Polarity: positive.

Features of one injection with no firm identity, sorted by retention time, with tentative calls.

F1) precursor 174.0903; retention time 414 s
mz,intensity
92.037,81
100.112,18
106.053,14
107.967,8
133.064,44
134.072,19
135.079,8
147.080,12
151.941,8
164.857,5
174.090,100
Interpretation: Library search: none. No formula scored well. Losses from the precursor: HCN to 147.080. Small ions: 134.072 C7H8N3+, 100.112 C6H14N+.

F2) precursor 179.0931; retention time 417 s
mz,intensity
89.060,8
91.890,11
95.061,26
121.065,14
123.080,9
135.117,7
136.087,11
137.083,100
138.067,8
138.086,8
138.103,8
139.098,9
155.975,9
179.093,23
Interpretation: Tentative composition C8H11N4O+.
Peak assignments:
  m/z 179.093 precursor
  m/z 138.067 C6H8N3O+ (loss of C2H3N)
  m/z 137.083 C6H9N4+ (loss of C2H2O)
  m/z 136.087 C7H10N3+ (loss of HNCO)
  m/z 95.061 C5H7N2+ (loss of C3H4N2O)
Chance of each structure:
  1,7,9-trimethylpurin-9-ium-6-one, Cn1cnc2c(c1=O)n(C)c[n+]2C as [M]+, p=0.30
  Cc1nc(N)nc2c1CCC(=O)N2 as [M+H]+, p=0.07
  3,5,6-trimethyl-1H-imidazo[4,5-b]pyrazin-2-one, Cc1nc2[nH]c(=O)n(C)c2nc1C as [M+H]+, p=0.04
  none of these, p=0.59

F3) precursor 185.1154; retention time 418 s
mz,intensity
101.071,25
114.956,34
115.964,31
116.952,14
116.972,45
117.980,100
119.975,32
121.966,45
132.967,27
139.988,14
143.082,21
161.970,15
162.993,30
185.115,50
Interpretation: Reads as inorganic or metal-containing ion. This scan alone may not settle the call.
